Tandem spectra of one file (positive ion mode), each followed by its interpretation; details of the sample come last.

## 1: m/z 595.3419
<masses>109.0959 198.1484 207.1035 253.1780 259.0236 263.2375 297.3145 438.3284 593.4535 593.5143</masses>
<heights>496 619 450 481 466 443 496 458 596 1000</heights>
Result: Best ion formula, uncertain: C30H52NaO10+. This ion alone may not settle the call. Observed at 8.1 min.

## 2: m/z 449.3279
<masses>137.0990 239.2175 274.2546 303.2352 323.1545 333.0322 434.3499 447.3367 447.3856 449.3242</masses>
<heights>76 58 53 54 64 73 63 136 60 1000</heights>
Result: Best ion formula, uncertain: C25H46NaO5+. This ion alone may not settle the call. Observed at 8.2 min.

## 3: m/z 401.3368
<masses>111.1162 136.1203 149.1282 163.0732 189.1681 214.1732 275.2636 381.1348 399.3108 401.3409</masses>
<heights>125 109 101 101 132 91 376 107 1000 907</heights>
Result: Best ion formula, uncertain: C27H45O2+. This scan alone may not settle the call. Some main peaks are unassigned, so the spectrum may be mixed. Observed at 8.5 min.

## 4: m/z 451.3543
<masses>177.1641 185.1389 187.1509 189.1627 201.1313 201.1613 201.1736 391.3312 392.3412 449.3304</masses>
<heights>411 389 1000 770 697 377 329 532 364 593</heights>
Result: The ion is C31H47O2+. This scan alone may not settle the call. Some main peaks are unassigned, so the spectrum may be mixed. Observed at 8.0 min.

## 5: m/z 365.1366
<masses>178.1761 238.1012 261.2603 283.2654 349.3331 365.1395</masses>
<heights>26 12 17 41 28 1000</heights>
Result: Best ion formula, uncertain: C20H22NaO5+. This ion alone may not settle the call. Observed at 8.2 min.

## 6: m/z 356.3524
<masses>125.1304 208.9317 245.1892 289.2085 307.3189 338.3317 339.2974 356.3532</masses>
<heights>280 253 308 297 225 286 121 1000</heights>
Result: Best ion formula, uncertain: C22H46NO2+. This scan alone may not settle the call. Observed at 8.4 min.

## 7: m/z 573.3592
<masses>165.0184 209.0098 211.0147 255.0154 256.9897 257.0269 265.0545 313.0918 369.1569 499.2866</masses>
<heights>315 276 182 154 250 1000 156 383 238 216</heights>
<ion>"C8H5O4+" "C9H5O6+" "" "C10H7O8+" "" "C10H9O8+" "C9H13O9+" "C14H17O8+" "" "C26H43O9+ (loss of C4H10O)"</ion>
Result: Best ion formula, uncertain: C30H53O10+. This scan alone may not settle the call. Confidence 0.72. Observed at 8.0 min.

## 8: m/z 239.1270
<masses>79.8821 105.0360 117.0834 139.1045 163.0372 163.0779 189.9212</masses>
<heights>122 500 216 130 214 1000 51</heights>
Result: The ion is C13H19O4+. This scan alone may not settle the call. Some main peaks are unassigned, so the spectrum may be mixed. Observed at 8.4 min.

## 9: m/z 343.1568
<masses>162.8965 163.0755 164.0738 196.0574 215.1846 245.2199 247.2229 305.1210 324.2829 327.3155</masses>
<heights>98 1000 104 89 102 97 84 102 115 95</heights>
<ion>"" "C10H11O2+ (loss of C10H12O3)" "" "" "" "" "" "" "" ""</ion>
Result: [M+H]+ of C20H22O5; probably Di(propylene glycol) dibenzoate, CC(COCC(C)OC(=O)c1ccccc1)OC(=O)c1ccccc1 or a near isomer. Class: Benzene and substituted derivatives. This scan alone may not settle the call. Confidence 0.72. Observed at 8.5 min.
Structure candidates for C20H22O5 [M+H]+, most likely first: 31% Di(propylene glycol) dibenzoate, CC(COCC(C)OC(=O)c1ccccc1)OC(=O)c1ccccc1; 9% 2-(2-benzoyloxypropoxy)propyl benzoate, CC(COC(=O)c1ccccc1)OCC(C)OC(=O)c1ccccc1; 4% 3-(3-benzoyloxypropoxy)propyl benzoate, O=C(OCCCOCCCOC(=O)c1ccccc1)c1ccccc1; 3% 2-(1-benzoyloxypropan-2-yloxy)propyl benzoate, CC(COC(=O)c1ccccc1)OC(C)COC(=O)c1ccccc1; 53% something else

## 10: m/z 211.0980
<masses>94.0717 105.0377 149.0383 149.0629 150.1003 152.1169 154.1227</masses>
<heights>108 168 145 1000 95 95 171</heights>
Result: The ion is C11H15O4+. This scan alone may not settle the call. Some main peaks are unassigned, so the spectrum may be mixed. Observed at 8.7 min.

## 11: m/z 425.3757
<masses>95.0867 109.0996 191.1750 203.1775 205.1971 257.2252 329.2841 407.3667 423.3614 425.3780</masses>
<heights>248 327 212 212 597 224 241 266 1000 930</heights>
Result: The ion is C30H49O+. Observed at 8.3 min.

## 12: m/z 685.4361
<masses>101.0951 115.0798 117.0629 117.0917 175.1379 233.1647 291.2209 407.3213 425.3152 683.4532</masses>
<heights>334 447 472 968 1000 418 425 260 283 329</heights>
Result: The ion is C42H63NaO4P+. This ion alone may not settle the call. Observed at 8.7 min.

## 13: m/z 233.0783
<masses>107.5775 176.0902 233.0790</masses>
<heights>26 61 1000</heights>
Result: Best ion formula, uncertain: C11H14NaO4+. This scan alone may not settle the call. Observed at 8.7 min.

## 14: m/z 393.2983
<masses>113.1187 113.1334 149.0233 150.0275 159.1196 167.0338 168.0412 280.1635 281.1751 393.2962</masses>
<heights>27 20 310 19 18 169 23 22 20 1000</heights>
<ion>"" "C8H17+" "C8H5O3+" "" "" "C8H7O4+" "" "" "C16H25O4+ (loss of C8H16)" "C24H41O4+ precursor"</ion>
Result: Best ion formula, uncertain: C24H41O4+. Confidence 0.80. Observed at 8.4 min.

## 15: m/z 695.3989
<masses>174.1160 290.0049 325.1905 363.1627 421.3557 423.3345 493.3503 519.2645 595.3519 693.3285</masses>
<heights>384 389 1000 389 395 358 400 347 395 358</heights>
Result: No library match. No formula scored well. Observed at 8.4 min.

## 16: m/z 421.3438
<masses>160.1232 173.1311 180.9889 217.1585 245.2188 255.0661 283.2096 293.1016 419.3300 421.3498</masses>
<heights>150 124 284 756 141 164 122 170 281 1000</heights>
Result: Best ion formula, uncertain: C30H45O+. This scan alone may not settle the call. Observed at 8.7 min.

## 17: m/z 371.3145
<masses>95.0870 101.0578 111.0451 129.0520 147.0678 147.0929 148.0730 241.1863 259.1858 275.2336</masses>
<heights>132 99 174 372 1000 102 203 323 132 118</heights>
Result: Best ion formula, uncertain: C22H43O4+. Some main peaks are unassigned, so the spectrum may be mixed. Observed at 8.4 min.

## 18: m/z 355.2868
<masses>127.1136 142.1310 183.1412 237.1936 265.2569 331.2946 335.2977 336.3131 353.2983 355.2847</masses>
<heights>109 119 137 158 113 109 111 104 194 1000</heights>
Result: Best ion formula, uncertain: C21H39O4+. This scan alone may not settle the call. Observed at 8.0 min.

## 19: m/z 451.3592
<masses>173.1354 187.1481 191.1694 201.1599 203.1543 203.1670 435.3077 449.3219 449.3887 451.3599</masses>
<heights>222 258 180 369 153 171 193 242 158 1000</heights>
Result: Best ion formula, uncertain: C31H47O2+. This scan alone may not settle the call. Some main peaks are unassigned, so the spectrum may be mixed. Observed at 8.0 min.

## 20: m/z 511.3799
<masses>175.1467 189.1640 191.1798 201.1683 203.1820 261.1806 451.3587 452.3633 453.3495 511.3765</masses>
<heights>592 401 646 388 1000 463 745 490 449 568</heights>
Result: The ion is C33H51O4+. This scan alone may not settle the call. Some main peaks are unassigned, so the spectrum may be mixed. Observed at 8.0 min.

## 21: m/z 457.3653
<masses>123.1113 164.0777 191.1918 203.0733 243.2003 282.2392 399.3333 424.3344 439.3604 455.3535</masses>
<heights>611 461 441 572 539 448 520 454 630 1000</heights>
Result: Best ion formula, uncertain: C30H49O3+. Some main peaks are unassigned, so the spectrum may be mixed. Observed at 8.1 min.

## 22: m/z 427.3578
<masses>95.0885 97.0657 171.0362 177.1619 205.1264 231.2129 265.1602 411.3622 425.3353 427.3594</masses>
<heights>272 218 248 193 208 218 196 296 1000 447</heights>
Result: Best ion formula, uncertain: C29H47O2+. This scan alone may not settle the call. Some main peaks are unassigned, so the spectrum may be mixed. Observed at 8.1 min.

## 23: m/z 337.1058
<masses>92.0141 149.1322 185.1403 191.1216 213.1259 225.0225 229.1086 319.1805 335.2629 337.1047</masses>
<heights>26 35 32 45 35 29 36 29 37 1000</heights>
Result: Best ion formula, uncertain: C18H18NaO5+. This ion alone may not settle the call. Observed at 8.2 min.

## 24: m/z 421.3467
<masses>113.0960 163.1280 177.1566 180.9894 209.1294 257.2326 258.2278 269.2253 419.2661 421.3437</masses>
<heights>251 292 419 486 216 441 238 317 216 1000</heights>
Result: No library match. No formula scored well. Observed at 8.2 min.

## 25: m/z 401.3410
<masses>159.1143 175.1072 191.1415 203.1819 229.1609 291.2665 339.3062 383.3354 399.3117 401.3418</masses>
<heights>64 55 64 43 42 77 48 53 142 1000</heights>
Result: Best ion formula, uncertain: C27H45O2+. Observed at 8.1 min.

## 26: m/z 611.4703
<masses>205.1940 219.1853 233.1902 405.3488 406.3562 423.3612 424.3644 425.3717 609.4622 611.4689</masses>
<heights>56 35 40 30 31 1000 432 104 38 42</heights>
<ion>"C15H25+" "" "C16H25O+" "" "" "C30H47O+ (loss of C9H16O4)" "" "" "" ""</ion>
Result: Likely formula C39H62O5 ([M+H]+, ion C39H63O5+). This scan alone may not settle the call. Confidence 0.80. Observed at 8.7 min.

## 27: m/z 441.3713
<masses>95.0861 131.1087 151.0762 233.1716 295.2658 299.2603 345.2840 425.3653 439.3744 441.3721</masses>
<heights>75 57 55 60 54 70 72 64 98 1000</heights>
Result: Best ion formula, uncertain: C30H49O2+. Observed at 8.2 min.

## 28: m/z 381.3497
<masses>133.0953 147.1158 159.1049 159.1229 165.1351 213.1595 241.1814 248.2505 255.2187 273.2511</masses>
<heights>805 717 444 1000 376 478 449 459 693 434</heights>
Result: Best ion formula, uncertain: C28H45+. This scan alone may not settle the call. Observed at 8.1 min.

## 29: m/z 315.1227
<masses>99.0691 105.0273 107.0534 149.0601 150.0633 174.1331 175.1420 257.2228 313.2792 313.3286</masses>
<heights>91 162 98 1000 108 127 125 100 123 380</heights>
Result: Best ion formula, uncertain: C18H19O5+. Observed at 8.4 min.

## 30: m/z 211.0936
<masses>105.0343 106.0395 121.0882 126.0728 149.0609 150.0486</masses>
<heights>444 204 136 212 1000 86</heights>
<ion>"C7H5O+ benzoyl" "" "" "" "C9H9O2+ (*CCOC(=O)c1ccccc1)" ""</ion>
Result: Likely 2-(2-Hydroxyethoxy)ethyl benzoate, O=C(OCCOCCO)c1ccccc1 (C11H14O4, [M+H]+). Class: Benzene and substituted derivatives. Confidence 0.73. Observed at 8.6 min.
Structure candidates for C11H14O4 [M+H]+, most likely first: 73% 2-(2-Hydroxyethoxy)ethyl benzoate, O=C(OCCOCCO)c1ccccc1; 27% something else

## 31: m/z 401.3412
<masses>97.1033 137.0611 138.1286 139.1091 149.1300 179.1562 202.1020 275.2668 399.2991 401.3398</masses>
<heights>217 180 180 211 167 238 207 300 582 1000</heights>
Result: Best ion formula, uncertain: C27H45O2+. Some main peaks are unassigned, so the spectrum may be mixed. Observed at 8.6 min.

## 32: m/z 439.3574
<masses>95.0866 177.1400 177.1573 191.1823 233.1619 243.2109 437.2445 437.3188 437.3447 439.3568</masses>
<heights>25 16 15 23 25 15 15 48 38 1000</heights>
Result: Best ion formula, uncertain: C30H47O2+. This scan alone may not settle the call. Observed at 8.3 min.

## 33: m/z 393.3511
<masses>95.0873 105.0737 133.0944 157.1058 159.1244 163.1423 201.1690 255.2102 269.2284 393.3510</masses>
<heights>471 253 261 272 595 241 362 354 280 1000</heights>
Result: Best ion formula, uncertain: C29H45+. This scan alone may not settle the call. Some main peaks are unassigned, so the spectrum may be mixed. Observed at 8.0 min.

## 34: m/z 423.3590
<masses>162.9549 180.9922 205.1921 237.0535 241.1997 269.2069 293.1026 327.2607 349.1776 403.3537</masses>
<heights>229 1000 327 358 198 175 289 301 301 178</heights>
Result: Best ion formula, uncertain: C30H47O+. This scan alone may not settle the call. Some main peaks are unassigned, so the spectrum may be mixed. Observed at 8.5 min.

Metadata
Source: Homo sapiens
Acquired on: maXis
Method: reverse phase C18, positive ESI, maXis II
Extract: 80% methanol
Material: skin swab
Treatment: decomposition of donor body outdoors
Clinical group: deceased
Project: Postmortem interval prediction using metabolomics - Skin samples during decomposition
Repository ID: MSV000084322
